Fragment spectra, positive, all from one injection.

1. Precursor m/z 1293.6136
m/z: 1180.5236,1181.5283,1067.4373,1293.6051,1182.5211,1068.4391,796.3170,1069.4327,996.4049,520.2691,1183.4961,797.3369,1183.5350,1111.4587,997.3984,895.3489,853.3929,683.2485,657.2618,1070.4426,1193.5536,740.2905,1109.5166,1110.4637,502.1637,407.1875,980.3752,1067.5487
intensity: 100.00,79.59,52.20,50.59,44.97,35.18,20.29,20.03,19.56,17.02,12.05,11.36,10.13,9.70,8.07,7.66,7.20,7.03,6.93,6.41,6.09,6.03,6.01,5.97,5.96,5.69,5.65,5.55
Tentatively Actinomycin X0(beta), Cc1c2oc3c(C)ccc(C(=O)NC4C(=O)NC(C(C)C)C(=O)N5CCCC5C(=O)N(C)CC(=O)N(C)C(C(C)C)C(=O)OC4C)c3nc-2c(C(=O)NC2C(=O)NC(C(C)C)C(=O)N3CC(O)CC3C(=O)N(C)CC(=O)N(C)C(C(C)C)C(=O)OC2C)c(N)c1=O or a related isomer (C62H86N12O17, [M+Na]+). (p = 0.53). Elutes at 2.2 min.
Structure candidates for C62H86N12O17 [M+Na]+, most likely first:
  Actinomycin X0(beta), Cc1c2oc3c(C)ccc(C(=O)NC4C(=O)NC(C(C)C)C(=O)N5CCCC5C(=O)N(C)CC(=O)N(C)C(C(C)C)C(=O)OC4C)c3nc-2c(C(=O)NC2C(=O)NC(C(C)C)C(=O)N3CC(O)CC3C(=O)N(C)CC(=O)N(C)C(C(C)C)C(=O)OC2C)c(N)c1=O (0.21)
  Cc1c2oc3c(C)ccc(C(=O)NC4C(=O)NC(C(C)C)C(=O)N5CC(O)CC5C(=O)N(C)CC(=O)N(C)C(C(C)C)C(=O)OC4C)c3nc-2c(C(=O)NC2C(=O)NC(C(C)C)C(=O)N3CCCC3C(=O)N(C)CC(=O)N(C)C(C(C)C)C(=O)OC2C)c(N)c1=O (0.07)
  something else (0.72)

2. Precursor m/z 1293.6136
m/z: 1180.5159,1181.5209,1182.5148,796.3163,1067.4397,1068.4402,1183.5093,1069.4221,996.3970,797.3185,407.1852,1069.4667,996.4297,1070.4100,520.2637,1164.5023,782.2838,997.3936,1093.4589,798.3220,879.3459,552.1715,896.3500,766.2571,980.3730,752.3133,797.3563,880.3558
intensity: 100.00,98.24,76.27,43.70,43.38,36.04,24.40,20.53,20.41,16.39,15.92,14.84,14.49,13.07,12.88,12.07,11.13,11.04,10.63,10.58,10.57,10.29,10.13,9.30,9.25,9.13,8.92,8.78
Tentatively Actinomycin X0(beta), Cc1c2oc3c(C)ccc(C(=O)NC4C(=O)NC(C(C)C)C(=O)N5CCCC5C(=O)N(C)CC(=O)N(C)C(C(C)C)C(=O)OC4C)c3nc-2c(C(=O)NC2C(=O)NC(C(C)C)C(=O)N3CC(O)CC3C(=O)N(C)CC(=O)N(C)C(C(C)C)C(=O)OC2C)c(N)c1=O or a related isomer (C62H86N12O17, [M+Na]+). (p = 0.53). Elutes at 2.2 min.
Structure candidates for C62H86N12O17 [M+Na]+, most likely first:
  Actinomycin X0(beta), Cc1c2oc3c(C)ccc(C(=O)NC4C(=O)NC(C(C)C)C(=O)N5CCCC5C(=O)N(C)CC(=O)N(C)C(C(C)C)C(=O)OC4C)c3nc-2c(C(=O)NC2C(=O)NC(C(C)C)C(=O)N3CC(O)CC3C(=O)N(C)CC(=O)N(C)C(C(C)C)C(=O)OC2C)c(N)c1=O (0.21)
  Cc1c2oc3c(C)ccc(C(=O)NC4C(=O)NC(C(C)C)C(=O)N5CC(O)CC5C(=O)N(C)CC(=O)N(C)C(C(C)C)C(=O)OC4C)c3nc-2c(C(=O)NC2C(=O)NC(C(C)C)C(=O)N3CCCC3C(=O)N(C)CC(=O)N(C)C(C(C)C)C(=O)OC2C)c(N)c1=O (0.07)
  something else (0.72)

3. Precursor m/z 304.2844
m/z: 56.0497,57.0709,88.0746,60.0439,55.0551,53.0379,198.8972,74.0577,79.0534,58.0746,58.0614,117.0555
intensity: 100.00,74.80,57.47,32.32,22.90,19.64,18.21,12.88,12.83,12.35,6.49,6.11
C17H38NO3+; most likely C17H37NO3 as [M+H]+. No structure assigned. (p = 0.75). Elutes at 2.1 min.
Annotated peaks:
  117.0555: C5H9O3+
  88.0746: C4H10NO+
  79.0534: C6H7+
  60.0439: C2H6NO+
  57.0709: C4H9+
  56.0497: C3H6N+
  55.0551: C4H7+
  53.0379: C4H5+
Structure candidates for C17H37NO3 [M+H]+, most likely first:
  N,N-bis(2-hydroxyethyl)tridecan-1-amine oxide, CCCCCCCCCCCCC[N+]([O-])(CCO)CCO (0.12)
  CCCCCCCCCCCC[N+]([O-])(CCO)CCCO (in silico) (0.03)
  something else (0.85)

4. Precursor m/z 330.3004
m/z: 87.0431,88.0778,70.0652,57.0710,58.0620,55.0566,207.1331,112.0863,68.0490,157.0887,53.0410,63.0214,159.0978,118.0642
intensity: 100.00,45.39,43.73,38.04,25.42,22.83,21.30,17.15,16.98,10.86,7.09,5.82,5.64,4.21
C19H40NO3+; most likely C19H39NO3 as [M+H]+. No structure assigned. (p = 0.71). Elutes at 2.2 min.
Annotated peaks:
  87.0431: C4H7O2+
  70.0652: C4H8N+
  68.0490: C4H6N+
  63.0214: C5H3+
  57.0710: C4H9+

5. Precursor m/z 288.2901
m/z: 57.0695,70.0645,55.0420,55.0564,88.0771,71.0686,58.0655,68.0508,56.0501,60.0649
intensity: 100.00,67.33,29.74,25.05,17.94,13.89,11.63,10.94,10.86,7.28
Tentative composition C17H38NO2+. (p = 0.72). Elutes at 2.0 min.
Annotated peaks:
  70.0645: C4H8N+
  68.0508: C4H6N+
  58.0655: C3H8N+
  57.0695: C4H9+
  56.0501: C3H6N+
Structure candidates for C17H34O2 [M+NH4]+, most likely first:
  Isopropyl myristate, CCCCCCCCCCCCCC(=O)OC(C)C (0.14)
  Ethyl pentadecanoate, CCCCCCCCCCCCCCC(=O)OCC (0.05)
  Nonyl octanoate, CCCCCCCCCOC(=O)CCCCCCC (0.04)
  something else (0.77)

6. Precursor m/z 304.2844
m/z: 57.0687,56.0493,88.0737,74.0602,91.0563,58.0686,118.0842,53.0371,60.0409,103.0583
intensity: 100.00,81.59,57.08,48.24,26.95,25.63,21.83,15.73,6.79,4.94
C17H38NO3+; most likely C17H37NO3 as [M+H]+. No structure assigned. (p = 0.75). Elutes at 2.1 min.
Annotated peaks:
  118.0842: C5H12NO2+
  74.0602: C3H8NO+
  57.0687: C4H9+
  56.0493: C3H6N+
  53.0371: C4H5+
Structure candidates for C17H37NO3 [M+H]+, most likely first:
  N,N-bis(2-hydroxyethyl)tridecan-1-amine oxide, CCCCCCCCCCCCC[N+]([O-])(CCO)CCO (0.12)
  CCCCCCCCCCCC[N+]([O-])(CCO)CCCO (in silico) (0.03)
  something else (0.85)

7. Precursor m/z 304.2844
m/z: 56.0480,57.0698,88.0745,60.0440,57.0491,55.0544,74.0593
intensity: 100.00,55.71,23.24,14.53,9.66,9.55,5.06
C17H38NO3+; most likely C17H37NO3 as [M+H]+. No structure assigned. (p = 0.77). Elutes at 2.1 min.
Annotated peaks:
  88.0745: C4H10NO+
  74.0593: C3H8NO+
  60.0440: C2H6NO+
  57.0698: C4H9+
  56.0480: C3H6N+
  55.0544: C4H7+
Structure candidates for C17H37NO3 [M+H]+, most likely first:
  N,N-bis(2-hydroxyethyl)tridecan-1-amine oxide, CCCCCCCCCCCCC[N+]([O-])(CCO)CCO (0.12)
  CCCCCCCCCCCC[N+]([O-])(CCO)CCCO (in silico) (0.03)
  something else (0.85)

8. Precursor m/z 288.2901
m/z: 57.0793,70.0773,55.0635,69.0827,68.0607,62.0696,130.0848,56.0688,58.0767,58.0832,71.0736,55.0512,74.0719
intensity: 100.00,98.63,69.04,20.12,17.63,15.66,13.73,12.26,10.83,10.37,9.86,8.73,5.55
Tentative composition C17H38NO2+. A better scan would help confirm this. Much of the strong signal is not assigned to this ion. Elutes at 2.0 min.

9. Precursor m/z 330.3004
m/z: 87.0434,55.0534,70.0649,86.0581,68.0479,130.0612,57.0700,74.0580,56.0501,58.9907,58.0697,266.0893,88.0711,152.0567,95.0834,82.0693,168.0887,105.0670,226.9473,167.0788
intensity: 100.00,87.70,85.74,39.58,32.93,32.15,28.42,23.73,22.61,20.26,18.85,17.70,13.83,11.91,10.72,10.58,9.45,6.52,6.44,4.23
Tentative composition C19H40NO3+. (p = 0.69). Elutes at 2.2 min.
Annotated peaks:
  87.0434: C4H7O2+
  86.0581: C4H8NO+
  70.0649: C4H8N+
  68.0479: C4H6N+
  57.0700: C4H9+
  56.0501: C3H6N+
  55.0534: C4H7+
Structure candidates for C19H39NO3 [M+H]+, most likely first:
  Penaresidin A, CCC(C)C(O)CCCCCCCCCCC1NC(CO)C1O (0.17)
  Penaresidin B, CC(C)CC(O)CCCCCCCCCCC1NC(CO)C1O (0.09)
  CC(C)CCC(O)CCCCCCCCCC1NC(CO)C1O (0.06)
  CCC(C)CC(O)CCCCCCCCCC1NC(CO)C1O (0.05)
  something else (0.63)

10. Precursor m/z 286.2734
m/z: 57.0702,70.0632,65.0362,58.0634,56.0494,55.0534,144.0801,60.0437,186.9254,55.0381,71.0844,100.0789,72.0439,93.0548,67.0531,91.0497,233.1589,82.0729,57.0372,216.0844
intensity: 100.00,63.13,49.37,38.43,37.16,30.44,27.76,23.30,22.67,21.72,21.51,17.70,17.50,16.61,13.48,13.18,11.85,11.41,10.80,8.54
C17H36NO2+; most likely C17H35NO2 as [M+H]+. No structure assigned. (p = 0.81). Elutes at 2.1 min.
Annotated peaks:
  72.0439: C3H6NO+
  71.0844: C5H11+
  70.0632: C4H8N+
  67.0531: C5H7+
  60.0437: C2H6NO+
  58.0634: C3H8N+
  57.0702: C4H9+
  56.0494: C3H6N+
  55.0534: C4H7+

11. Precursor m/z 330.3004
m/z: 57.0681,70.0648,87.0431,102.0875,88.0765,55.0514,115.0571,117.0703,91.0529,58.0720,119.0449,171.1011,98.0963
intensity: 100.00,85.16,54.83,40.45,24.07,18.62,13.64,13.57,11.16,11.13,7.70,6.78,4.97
C19H40NO3+; most likely C19H39NO3 as [M+H]+. No structure assigned. (p = 0.71). Elutes at 2.2 min.
Annotated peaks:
  171.1011: C9H15O3+
  117.0703: C9H9+
  98.0963: C6H12N+
  91.0529: C7H7+
  88.0765: C4H10NO+
  87.0431: C4H7O2+
  70.0648: C4H8N+
  57.0681: C4H9+

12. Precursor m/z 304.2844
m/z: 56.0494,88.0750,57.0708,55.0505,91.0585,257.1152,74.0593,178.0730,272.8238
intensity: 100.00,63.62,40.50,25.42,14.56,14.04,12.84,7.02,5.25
C17H38NO3+; most likely C17H37NO3 as [M+H]+. No structure assigned. (p = 0.75). Elutes at 2.1 min.
Annotated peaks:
  88.0750: C4H10NO+
  74.0593: C3H8NO+
  57.0708: C4H9+
  56.0494: C3H6N+
Structure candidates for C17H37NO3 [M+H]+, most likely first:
  N,N-bis(2-hydroxyethyl)tridecan-1-amine oxide, CCCCCCCCCCCCC[N+]([O-])(CCO)CCO (0.12)
  CCCCCCCCCCCC[N+]([O-])(CCO)CCCO (in silico) (0.03)
  something else (0.85)

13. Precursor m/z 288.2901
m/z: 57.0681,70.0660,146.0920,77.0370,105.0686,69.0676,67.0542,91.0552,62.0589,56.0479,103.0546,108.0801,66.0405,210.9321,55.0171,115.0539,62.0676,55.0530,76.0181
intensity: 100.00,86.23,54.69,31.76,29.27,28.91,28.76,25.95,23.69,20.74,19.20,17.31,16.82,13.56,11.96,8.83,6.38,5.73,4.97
Tentative composition C17H38NO2+. A better scan would help confirm this. (p = 0.89). Elutes at 2.1 min.
Annotated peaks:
  67.0542: C5H7+
  57.0681: C4H9+
  55.0530: C4H7+
  55.0171: C3H3O+

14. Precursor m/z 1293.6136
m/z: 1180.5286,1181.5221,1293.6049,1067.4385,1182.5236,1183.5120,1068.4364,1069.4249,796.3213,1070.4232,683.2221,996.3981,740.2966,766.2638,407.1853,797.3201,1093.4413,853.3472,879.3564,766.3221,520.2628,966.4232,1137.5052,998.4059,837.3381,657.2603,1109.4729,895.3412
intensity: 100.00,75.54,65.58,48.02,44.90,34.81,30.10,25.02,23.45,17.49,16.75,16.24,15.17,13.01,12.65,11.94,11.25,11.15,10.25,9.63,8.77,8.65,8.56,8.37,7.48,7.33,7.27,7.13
Tentatively Actinomycin X0(beta), Cc1c2oc3c(C)ccc(C(=O)NC4C(=O)NC(C(C)C)C(=O)N5CCCC5C(=O)N(C)CC(=O)N(C)C(C(C)C)C(=O)OC4C)c3nc-2c(C(=O)NC2C(=O)NC(C(C)C)C(=O)N3CC(O)CC3C(=O)N(C)CC(=O)N(C)C(C(C)C)C(=O)OC2C)c(N)c1=O or a related isomer (C62H86N12O17, [M+Na]+). (p = 0.53). Elutes at 2.2 min.
Structure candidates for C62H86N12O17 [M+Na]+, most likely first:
  Actinomycin X0(beta), Cc1c2oc3c(C)ccc(C(=O)NC4C(=O)NC(C(C)C)C(=O)N5CCCC5C(=O)N(C)CC(=O)N(C)C(C(C)C)C(=O)OC4C)c3nc-2c(C(=O)NC2C(=O)NC(C(C)C)C(=O)N3CC(O)CC3C(=O)N(C)CC(=O)N(C)C(C(C)C)C(=O)OC2C)c(N)c1=O (0.21)
  Cc1c2oc3c(C)ccc(C(=O)NC4C(=O)NC(C(C)C)C(=O)N5CC(O)CC5C(=O)N(C)CC(=O)N(C)C(C(C)C)C(=O)OC4C)c3nc-2c(C(=O)NC2C(=O)NC(C(C)C)C(=O)N3CCCC3C(=O)N(C)CC(=O)N(C)C(C(C)C)C(=O)OC2C)c(N)c1=O (0.07)
  something else (0.72)

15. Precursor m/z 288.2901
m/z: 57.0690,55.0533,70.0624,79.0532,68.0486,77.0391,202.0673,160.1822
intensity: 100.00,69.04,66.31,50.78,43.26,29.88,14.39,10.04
Tentative composition C17H38NO2+. (p = 0.65). Elutes at 2.1 min.
Annotated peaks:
  79.0532: C6H7+
  68.0486: C4H6N+
  57.0690: C4H9+
  55.0533: C4H7+
Structure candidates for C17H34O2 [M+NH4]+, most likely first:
  Isopropyl myristate, CCCCCCCCCCCCCC(=O)OC(C)C (0.09)
  Ethyl pentadecanoate, CCCCCCCCCCCCCCC(=O)OCC (0.03)
  something else (0.88)

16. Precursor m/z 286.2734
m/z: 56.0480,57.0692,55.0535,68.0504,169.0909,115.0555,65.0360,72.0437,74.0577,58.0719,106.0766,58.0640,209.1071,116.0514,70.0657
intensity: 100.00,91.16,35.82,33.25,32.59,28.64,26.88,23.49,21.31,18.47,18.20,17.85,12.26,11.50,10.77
Tentative composition C17H36NO2+. (p = 0.68). Elutes at 2.1 min.
Annotated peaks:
  72.0437: C3H6NO+
  70.0657: C4H8N+
  68.0504: C4H6N+
  58.0640: C3H8N+
  57.0692: C4H9+
  56.0480: C3H6N+
  55.0535: C4H7+

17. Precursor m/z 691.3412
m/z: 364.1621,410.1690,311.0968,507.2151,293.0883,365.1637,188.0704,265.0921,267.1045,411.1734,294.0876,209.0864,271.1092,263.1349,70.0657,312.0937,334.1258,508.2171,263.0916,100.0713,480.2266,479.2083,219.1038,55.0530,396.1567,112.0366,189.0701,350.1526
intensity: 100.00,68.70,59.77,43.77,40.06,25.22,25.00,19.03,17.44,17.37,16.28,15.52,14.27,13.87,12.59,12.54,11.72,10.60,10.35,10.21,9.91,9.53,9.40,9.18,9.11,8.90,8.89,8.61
Low-mass fragments fit 70.0657 C4H8N+, 55.0530 C4H7+. No confident formula. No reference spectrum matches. Elutes at 2.1 min.

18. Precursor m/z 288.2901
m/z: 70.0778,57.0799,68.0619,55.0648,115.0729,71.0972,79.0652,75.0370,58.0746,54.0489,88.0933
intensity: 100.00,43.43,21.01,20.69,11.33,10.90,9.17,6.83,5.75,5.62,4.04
Tentative composition C17H38NO2+. A better scan would help confirm this. (p = 0.71). Elutes at 2.0 min.

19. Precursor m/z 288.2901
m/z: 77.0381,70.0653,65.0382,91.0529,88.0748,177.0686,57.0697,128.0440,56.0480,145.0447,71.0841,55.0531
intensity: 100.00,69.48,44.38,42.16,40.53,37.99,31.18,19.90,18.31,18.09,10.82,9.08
Tentative composition C17H38NO2+. A better scan would help confirm this. Elutes at 2.1 min.

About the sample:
Organism or sample type: Antarctic bacteria
Mass spectrometer: Agilent QTOF
Medium: YES
Study: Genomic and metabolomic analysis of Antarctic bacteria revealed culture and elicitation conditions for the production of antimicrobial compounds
